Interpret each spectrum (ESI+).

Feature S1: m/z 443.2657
m/z 81.1166|8;121.1009|10 = C9H13+;133.1001|18 = C10H13+;135.1119|8;147.1124|9;151.0739|8 = C9H11O2+;203.1772|100 = C15H23+;204.1808|12;205.1946|11 = C15H25+;218.0952|8;233.0723|8;322.8855|7;398.3197|8;426.3381|9
ID: C23H39O8+; most likely C23H38O8 as [M+H]+. No structure assigned. A better scan would help confirm this. Elutes at 250 s.

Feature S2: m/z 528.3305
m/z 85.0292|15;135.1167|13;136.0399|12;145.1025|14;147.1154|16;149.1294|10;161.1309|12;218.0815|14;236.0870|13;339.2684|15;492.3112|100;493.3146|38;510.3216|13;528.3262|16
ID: Tentative composition C31H46NO6+. The call may need more than this one scan. Elutes at 213 s.

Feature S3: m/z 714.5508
m/z 121.0974|6;250.2515|9 = C17H32N+;262.2527|100 = C18H32N+;263.2567|11;280.2629|16 = C18H34NO+;504.4775|8;516.4788|34;517.4802|7;518.4948|9;534.4888|45;535.4941|16;536.4969|5;696.5366|35 = C40H74NO8+ (H2O lost);697.5528|14
ID: A weak lead: HexCer 34:2;O3, C40H75NO9, [M+H]+. Elutes at 408 s.

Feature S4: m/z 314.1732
m/z 82.0624|6;95.0485|10 = C6H7O+;103.0513|7;105.0319|18 = C7H5O+;131.0492|29 = C9H7O+;137.1144|5;138.0904|7 = C8H12NO+;149.0582|100 = C9H9O2+;150.0621|11;161.0616|9;166.1189|6;280.2625|29;297.1751|5;314.1740|35 = precursor
ID: Tentative composition C19H24NO3+. Elutes at 238 s.

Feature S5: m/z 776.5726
m/z 85.1014|12 = C6H13+;89.0576|42;90.0629|10;131.0683|10 = C6H11O3+;133.0849|40 = C6H13O3+;169.1935|10 = C12H25+;177.1108|26 = C8H17O4+;221.1333|14;257.2453|14 = C16H33O2+;759.5447|43 = C38H79O14+ (NH3 lost);760.5497|17;772.5002|10;773.4972|22;776.5715|100 = precursor
ID: Tentative composition C38H82NO14+. Elutes at 270 s.

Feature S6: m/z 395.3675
m/z 81.0692|21 = C6H9+;83.0865|9;91.0531|13 = C7H7+;95.0848|8 = C7H11+;97.1002|10 = C7H13+;105.0688|12 = C8H9+;109.0997|11 = C8H13+;121.1003|10 = C9H13+;123.1162|8 = C9H15+;133.0994|17 = C10H13+;145.1002|30 = C11H13+;147.1163|11 = C11H15+;159.1152|15 = C12H15+;395.3668|100 = precursor
ID: Tentative composition C29H47+. Elutes at 403 s.
Possible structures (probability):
  Ikshusterol, CCC(CCC(C)C1CCC2C3C(O)C=C4CC(O)CCC4(C)C3CCC12C)C(C)C as [M+H-2H2O]+, p=0.19
  Stigmast-4-ene-3,6-diol, CCC(CCC(C)C1CCC2C3CC(O)C4=CC(O)CCC4(C)C3CCC12C)C(C)C as [M+H-2H2O]+, p=0.04
  CCC(CCC(C)C1CCC2C3C=CC4=CC=CCC4(C)C3CCC12C)C(C)C as [M+H]+, p=0.04
  something else, p=0.73

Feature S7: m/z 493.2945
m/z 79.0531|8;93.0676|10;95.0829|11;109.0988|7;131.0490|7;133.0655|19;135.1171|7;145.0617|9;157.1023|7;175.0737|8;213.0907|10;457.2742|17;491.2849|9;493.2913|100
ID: Small ions: 79.0531 C6H7+. No formula scored well. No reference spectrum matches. Elutes at 227 s.

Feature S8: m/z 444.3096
m/z 89.0587|8;95.0852|8 = C7H11+;121.1005|11 = C9H13+;145.1006|7 = C11H13+;155.0806|7;173.0897|7;277.0040|11;306.2777|12 = C20H36NO+;401.1590|7;409.2785|7;419.1778|9;427.2827|69 = C27H39O4+ (NH3 lost);428.2903|8 = C27H40O4+•;444.3081|100 = precursor
ID: Tentative composition C27H42NO4+. Elutes at 226 s.

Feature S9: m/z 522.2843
m/z 136.0380|30 = C7H6NO2+;155.0827|29;169.1012|23 = C8H18NaS+;179.0832|29 = C14H11+;209.1313|89;236.0847|22 = C13H16O2S+•;333.2210|64;351.2314|47;502.3143|31;504.2720|100 = C26H43NNaO5S+ (H2O lost);505.2831|28;519.3245|86;520.3205|29;522.2811|27 = precursor
ID: Tentative composition C26H45NNaO6S+. Elutes at 214 s.

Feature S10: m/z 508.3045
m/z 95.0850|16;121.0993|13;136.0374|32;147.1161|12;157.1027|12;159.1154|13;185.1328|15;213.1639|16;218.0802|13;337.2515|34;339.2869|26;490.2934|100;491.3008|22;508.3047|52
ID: Losses from the precursor: H2O to 490.2934. Small ions: 159.1154 C12H15+, 147.1161 C11H15+, 95.0850 C7H11+. No formula scored well. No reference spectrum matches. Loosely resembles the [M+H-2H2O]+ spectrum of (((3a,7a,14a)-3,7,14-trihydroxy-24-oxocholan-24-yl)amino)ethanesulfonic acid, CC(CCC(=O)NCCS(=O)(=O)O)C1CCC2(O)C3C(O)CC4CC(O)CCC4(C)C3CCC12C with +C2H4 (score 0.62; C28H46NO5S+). Elutes at 242 s.

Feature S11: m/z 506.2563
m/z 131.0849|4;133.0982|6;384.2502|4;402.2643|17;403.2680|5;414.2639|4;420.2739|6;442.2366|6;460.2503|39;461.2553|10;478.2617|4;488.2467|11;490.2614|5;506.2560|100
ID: Losses from the precursor: CO to 478.2617, CH2O2 to 460.2503, CH2O2 + H2O to 442.2366. Small ions: 131.0849 C10H11+. No formula scored well. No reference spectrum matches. Elutes at 207 s.

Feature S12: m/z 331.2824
m/z 81.0690|18 = C6H9+;83.0838|34 = C6H11+;85.1004|21 = C6H13+;95.0866|26;97.0995|24 = C7H13+;100.1205|12;109.0960|30;119.0848|23 = C9H11+;123.1167|18 = C9H15+;137.1319|23 = C10H17+;239.2390|100;257.2425|18;313.2718|92 = C19H37O3+ (H2O lost);314.2810|11
ID: C19H39O4+; most likely C19H38O4 as [M+H]+. No structure assigned. Elutes at 343 s.

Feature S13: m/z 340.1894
m/z 84.0787|5;85.0856|8;103.0514|9;112.0747|34 = C6H10NO+;131.0482|34 = C9H7O+;132.0512|5;138.0924|6;164.1051|13 = C10H14NO+;178.1176|5;179.1312|11;180.1450|4;227.1063|5 = C15H15O2+;273.7018|5;340.1883|100 = precursor
ID: Tentative composition C21H26NO3+. Elutes at 269 s.

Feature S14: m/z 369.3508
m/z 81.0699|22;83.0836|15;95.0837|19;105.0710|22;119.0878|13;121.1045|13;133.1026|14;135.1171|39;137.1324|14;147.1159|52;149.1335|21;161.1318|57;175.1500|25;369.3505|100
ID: Ion formula C27H45+; adduct and structure open. Elutes at 318 s.

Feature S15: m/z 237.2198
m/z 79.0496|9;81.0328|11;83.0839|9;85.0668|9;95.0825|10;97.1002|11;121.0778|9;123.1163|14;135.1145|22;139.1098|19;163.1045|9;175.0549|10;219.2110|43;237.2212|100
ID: Ion formula C16H29O+; adduct and structure open. Elutes at 257 s.

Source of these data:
Species: Homo sapiens
MS platform: maXis
Preparation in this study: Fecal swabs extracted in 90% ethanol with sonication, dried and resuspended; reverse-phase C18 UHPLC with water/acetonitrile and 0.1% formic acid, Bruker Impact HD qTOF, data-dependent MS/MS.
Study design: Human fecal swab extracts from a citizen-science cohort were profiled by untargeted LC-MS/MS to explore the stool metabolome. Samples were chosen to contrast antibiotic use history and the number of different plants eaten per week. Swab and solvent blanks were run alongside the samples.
Extract: 90% ethanol
Material: feces (swab extract)
Dataset: AMG 500 09202016
